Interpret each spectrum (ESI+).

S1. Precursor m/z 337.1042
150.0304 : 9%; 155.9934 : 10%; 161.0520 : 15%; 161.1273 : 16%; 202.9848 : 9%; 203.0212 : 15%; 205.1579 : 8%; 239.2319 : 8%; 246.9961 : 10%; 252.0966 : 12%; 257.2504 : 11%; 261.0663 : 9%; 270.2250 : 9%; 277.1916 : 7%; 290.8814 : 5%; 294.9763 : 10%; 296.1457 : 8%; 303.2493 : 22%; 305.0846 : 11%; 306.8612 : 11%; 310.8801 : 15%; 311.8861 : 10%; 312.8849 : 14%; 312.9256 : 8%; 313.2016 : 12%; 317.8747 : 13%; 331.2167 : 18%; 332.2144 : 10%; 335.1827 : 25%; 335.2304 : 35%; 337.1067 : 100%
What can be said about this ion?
Best ion formula, uncertain: C18H18NaO5+. A better scan would help confirm this. Some main peaks are unassigned, so the spectrum may be mixed. It comes off at 10.1 min.

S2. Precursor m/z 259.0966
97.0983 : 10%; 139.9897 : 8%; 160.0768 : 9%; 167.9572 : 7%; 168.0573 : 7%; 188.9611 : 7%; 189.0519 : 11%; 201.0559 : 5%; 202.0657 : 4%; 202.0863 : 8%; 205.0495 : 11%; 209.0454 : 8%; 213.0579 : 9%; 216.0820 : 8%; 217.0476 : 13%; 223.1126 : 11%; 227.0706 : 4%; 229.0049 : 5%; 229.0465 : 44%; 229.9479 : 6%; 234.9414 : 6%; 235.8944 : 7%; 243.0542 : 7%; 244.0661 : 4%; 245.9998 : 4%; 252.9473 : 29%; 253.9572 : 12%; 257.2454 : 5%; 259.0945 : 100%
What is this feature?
Best ion formula, uncertain: C15H15O4+. It comes off at 10.1 min.

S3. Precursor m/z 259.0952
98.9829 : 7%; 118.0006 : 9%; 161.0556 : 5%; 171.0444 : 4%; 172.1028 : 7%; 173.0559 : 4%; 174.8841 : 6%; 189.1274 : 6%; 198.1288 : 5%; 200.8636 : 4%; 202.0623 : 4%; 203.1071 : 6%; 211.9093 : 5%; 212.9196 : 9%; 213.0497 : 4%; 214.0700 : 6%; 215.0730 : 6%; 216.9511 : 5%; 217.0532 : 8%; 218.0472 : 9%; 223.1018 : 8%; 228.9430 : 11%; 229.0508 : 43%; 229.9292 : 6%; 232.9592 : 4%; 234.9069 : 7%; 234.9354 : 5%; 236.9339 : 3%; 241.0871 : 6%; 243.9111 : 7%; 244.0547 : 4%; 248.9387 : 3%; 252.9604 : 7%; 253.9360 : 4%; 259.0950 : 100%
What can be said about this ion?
The ion is C15H15O4+. A better scan would help confirm this. It comes off at 10.2 min.

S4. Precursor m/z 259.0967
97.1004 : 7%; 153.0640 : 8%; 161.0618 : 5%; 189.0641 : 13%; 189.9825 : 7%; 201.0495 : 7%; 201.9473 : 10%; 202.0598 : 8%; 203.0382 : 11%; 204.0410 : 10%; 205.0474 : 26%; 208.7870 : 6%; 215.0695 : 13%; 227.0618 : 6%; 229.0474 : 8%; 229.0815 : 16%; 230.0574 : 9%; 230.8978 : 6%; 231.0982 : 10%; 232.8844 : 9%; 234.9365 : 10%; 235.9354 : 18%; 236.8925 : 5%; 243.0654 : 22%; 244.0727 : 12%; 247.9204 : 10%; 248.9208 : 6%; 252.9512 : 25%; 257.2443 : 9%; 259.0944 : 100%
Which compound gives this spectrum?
C15H15O4+; most likely C15H14O4 as [M+H]+. No structure assigned. It comes off at 10.2 min.

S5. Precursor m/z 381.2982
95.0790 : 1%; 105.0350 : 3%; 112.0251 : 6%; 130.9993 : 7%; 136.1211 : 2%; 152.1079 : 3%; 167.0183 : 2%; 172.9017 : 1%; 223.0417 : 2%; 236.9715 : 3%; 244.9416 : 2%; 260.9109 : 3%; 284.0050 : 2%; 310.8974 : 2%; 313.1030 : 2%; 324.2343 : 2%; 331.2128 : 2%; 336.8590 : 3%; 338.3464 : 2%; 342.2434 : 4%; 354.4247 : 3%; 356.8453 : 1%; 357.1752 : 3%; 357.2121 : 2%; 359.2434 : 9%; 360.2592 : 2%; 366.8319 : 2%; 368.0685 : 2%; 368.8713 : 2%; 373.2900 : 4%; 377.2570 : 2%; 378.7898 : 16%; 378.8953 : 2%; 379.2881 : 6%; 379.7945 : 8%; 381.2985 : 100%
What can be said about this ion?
The ion is C21H42NaO4+. This ion alone may not settle the call. It comes off at 10.4 min.

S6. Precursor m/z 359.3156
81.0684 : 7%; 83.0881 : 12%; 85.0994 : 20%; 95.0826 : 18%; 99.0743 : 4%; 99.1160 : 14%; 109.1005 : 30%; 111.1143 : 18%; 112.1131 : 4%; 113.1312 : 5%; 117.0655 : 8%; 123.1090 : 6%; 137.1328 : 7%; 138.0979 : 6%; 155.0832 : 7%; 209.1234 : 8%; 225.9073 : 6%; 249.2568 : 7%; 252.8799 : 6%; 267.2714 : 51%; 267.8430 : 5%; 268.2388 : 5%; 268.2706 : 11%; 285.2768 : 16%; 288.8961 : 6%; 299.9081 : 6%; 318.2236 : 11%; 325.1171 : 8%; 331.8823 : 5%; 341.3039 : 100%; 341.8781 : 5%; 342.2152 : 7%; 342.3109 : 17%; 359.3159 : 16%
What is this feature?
Tentatively the lipid MG 18:0 (C21H42O4, [M+H]+). A better scan would help confirm this. Estimated probability 0.52. It comes off at 10.4 min.
Fragment ions: 81.0684 C6H9+; 99.1160 C7H15+; 109.1005 C8H13+; 113.1312 C8H17+; 137.1328 C10H17+; 249.2568 C18H33+; 285.2768 C18H37O2+ (loss of C3H6O2); 341.3039 C21H41O3+ (loss of H2O); 359.3159 C21H43O4+ precursor

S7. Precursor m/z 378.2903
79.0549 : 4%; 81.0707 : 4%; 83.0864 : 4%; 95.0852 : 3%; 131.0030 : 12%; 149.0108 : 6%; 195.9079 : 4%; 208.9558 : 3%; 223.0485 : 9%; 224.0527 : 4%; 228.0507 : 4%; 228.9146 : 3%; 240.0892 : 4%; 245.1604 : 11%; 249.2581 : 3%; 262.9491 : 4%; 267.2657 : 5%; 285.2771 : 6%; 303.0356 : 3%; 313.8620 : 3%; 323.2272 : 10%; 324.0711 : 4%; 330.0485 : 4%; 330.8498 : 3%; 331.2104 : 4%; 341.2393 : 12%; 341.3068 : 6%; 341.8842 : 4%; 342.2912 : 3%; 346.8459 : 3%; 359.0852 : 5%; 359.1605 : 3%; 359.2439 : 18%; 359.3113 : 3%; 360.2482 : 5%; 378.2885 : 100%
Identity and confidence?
Small ions: 95.0852 C7H11+, 83.0864 C6H11+, 81.0707 C6H9+, 79.0549 C6H7+. No formula scored well. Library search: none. It comes off at 10.4 min.

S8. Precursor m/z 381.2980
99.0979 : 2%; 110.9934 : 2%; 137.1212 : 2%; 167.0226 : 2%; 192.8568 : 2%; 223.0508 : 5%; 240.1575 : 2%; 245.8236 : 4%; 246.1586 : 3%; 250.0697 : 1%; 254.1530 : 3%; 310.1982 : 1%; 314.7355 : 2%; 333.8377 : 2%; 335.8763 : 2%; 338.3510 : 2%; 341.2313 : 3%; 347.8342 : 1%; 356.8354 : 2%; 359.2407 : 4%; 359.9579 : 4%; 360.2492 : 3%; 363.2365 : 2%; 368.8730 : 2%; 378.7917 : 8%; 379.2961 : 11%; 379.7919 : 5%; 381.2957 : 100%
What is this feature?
Best ion formula, uncertain: C21H42NaO4+. This ion alone may not settle the call. It comes off at 10.4 min.

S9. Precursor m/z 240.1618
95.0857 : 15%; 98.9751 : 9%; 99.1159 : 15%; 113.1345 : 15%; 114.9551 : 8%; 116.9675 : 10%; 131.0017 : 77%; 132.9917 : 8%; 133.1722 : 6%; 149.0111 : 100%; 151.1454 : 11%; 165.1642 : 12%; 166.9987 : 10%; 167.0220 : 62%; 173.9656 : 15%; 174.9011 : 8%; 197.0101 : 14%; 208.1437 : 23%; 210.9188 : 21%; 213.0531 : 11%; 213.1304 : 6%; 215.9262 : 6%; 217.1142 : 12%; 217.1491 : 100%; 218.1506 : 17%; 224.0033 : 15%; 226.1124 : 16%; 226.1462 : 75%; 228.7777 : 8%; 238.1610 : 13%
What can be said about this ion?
Small ions: 165.1642 C12H21+, 95.0857 C7H11+. No formula scored well. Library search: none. It comes off at 10.4 min.

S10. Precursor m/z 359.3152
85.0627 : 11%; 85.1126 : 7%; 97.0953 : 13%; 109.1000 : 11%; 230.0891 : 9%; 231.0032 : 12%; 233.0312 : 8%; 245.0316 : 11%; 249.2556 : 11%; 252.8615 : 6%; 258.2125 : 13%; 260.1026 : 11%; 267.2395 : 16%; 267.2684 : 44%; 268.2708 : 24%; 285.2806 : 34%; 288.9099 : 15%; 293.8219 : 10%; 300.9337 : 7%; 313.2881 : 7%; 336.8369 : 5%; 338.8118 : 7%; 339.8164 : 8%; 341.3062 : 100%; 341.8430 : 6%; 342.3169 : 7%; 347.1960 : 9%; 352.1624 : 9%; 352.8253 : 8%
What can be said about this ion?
Probably MG 18:0, C21H42O4, as [M+H]+. Estimated probability 0.75. It comes off at 10.5 min.
Fragment ions: 109.1000 C8H13+; 249.2556 C18H33+; 267.2684 C18H35O+ (loss of C3H8O3); 285.2806 C18H37O2+ (loss of C3H6O2); 341.3062 C21H41O3+ (loss of H2O)

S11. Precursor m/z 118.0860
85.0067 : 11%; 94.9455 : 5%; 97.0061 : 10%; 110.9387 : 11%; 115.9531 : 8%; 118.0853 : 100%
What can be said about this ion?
The ion is C5H12NO2+. It comes off at 10.5 min.

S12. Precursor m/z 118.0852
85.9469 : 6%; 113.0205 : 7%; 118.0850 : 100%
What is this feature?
Best ion formula, uncertain: C5H12NO2+. A better scan would help confirm this. It comes off at 10.5 min.

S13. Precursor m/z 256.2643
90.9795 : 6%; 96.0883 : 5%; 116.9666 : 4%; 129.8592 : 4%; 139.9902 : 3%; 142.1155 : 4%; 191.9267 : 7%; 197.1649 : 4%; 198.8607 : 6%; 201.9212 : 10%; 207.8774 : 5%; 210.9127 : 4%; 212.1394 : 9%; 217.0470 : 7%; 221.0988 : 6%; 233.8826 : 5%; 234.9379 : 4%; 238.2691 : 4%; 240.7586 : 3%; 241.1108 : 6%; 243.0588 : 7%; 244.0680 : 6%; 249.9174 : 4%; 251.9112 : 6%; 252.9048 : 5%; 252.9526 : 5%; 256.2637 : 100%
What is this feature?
Best ion formula, uncertain: C16H34NO+. A better scan would help confirm this. It comes off at 10.6 min.

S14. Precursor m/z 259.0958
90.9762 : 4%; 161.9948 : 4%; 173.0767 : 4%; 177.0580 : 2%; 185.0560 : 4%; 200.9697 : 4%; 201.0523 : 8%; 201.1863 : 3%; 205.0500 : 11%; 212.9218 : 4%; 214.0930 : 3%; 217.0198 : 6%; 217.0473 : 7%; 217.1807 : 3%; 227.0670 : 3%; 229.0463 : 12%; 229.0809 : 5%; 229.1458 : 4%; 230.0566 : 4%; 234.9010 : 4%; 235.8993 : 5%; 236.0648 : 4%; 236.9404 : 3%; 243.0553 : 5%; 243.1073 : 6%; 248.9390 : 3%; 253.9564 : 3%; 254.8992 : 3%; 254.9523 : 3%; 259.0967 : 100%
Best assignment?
Best ion formula, uncertain: C15H15O4+. It comes off at 10.7 min.

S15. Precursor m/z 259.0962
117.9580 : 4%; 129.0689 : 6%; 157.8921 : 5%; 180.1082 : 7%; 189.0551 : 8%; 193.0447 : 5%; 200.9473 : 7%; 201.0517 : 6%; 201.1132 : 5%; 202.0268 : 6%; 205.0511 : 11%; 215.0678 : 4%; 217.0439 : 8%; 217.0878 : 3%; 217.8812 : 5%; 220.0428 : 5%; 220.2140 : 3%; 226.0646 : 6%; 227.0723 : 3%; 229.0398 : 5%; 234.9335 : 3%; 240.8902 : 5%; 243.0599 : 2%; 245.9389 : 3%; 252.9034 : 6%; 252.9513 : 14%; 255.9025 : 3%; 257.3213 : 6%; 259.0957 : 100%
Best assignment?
Best ion formula, uncertain: C15H15O4+. It comes off at 10.7 min.

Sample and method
Species: Citrus sinensis
Instrument: maXis 4G
Preparation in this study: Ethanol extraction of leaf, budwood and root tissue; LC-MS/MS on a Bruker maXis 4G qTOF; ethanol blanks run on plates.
Extract: ethanol
Study: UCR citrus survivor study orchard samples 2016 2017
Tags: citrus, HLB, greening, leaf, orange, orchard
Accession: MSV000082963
